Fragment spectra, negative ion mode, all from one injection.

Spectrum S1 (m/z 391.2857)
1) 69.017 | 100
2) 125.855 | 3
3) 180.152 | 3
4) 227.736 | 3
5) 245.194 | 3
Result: Ion formula probably C24H39O4-. Some main peaks are unassigned, so the spectrum may be mixed.

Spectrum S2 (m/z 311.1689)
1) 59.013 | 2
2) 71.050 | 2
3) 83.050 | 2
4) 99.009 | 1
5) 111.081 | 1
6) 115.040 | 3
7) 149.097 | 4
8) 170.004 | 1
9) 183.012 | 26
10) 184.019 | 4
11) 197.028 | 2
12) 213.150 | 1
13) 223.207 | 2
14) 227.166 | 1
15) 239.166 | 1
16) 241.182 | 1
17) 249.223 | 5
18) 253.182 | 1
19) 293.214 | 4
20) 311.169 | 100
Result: C17H27O3S-; most likely C17H28O3S as [M-H]-. No structure assigned. Likely class: Benzene and substituted derivatives. (p = 0.79).
Peak formulas, by exact mass: m/z 311.169 C17H27O3S- precursor; m/z 227.166 C13H23O3- (C4H4S lost); m/z 223.207 C15H27O- (C2O2S lost); m/z 197.028 C9H9O3S-; m/z 183.012 C8H7O3S-; m/z 149.097 C10H13O-; m/z 115.040 C5H7O3-; m/z 83.050 C5H7O-; m/z 71.050 C4H7O-; m/z 59.013 C2H3O2-
Chance of each structure for C17H28O3S [M-H]-: 4-undecylbenzenesulfonic acid, CCCCCCCCCCCc1ccc(S(=O)(=O)O)cc1 0.43; 4-undecan-3-ylbenzenesulfonic acid, CCCCCCCCC(CC)c1ccc(S(=O)(=O)O)cc1 0.03; none of these 0.54

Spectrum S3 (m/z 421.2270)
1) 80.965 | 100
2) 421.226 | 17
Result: Tentatively Docusate, CCCCC(CC)COC(=O)CC(C(=O)OCC(CC)CCCC)S(=O)(=O)O or a related isomer (C20H38O7S, [M-H]-). Likely class: Fatty Acyls. (p = 0.63).
Peak formulas, by exact mass: m/z 421.226 C20H37O7S- precursor; m/z 80.965 HO3S-
Chance of each structure for C20H38O7S [M-H]-: Docusate, CCCCC(CC)COC(=O)CC(C(=O)OCC(CC)CCCC)S(=O)(=O)O 0.48; 1,4-dioctoxy-1,4-dioxobutane-2-sulfonic acid, CCCCCCCCOC(=O)CC(C(=O)OCCCCCCCC)S(=O)(=O)O 0.04; none of these 0.48

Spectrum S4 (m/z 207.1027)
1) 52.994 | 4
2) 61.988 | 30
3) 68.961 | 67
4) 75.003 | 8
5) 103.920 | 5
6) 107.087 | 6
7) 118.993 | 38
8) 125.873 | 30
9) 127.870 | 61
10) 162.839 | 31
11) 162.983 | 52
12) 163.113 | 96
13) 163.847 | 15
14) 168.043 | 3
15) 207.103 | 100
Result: Ion formula probably C12H15O3-. Some main peaks are unassigned, so the spectrum may be mixed.

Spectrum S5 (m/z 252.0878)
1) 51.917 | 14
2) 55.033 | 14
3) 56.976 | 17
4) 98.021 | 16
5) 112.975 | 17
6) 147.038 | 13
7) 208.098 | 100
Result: C12H14NO5-; most likely C12H15NO5 as [M-H]-. No structure assigned. (p = 0.83).
Peak formulas, by exact mass: m/z 208.098 C11H14NO3- (CO2 lost)

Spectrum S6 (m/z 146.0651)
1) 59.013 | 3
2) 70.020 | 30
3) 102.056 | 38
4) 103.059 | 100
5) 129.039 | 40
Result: Precursor loses NH3 to 129.039, HNCO to 103.059.

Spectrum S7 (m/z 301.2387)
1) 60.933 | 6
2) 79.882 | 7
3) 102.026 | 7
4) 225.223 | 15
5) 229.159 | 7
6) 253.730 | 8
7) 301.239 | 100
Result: Ion formula probably C17H33O4-.

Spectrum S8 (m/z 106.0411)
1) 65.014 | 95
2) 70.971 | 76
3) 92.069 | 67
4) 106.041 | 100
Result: C5H4N3-; most likely C5H5N3 as [M-H]-. No structure assigned.
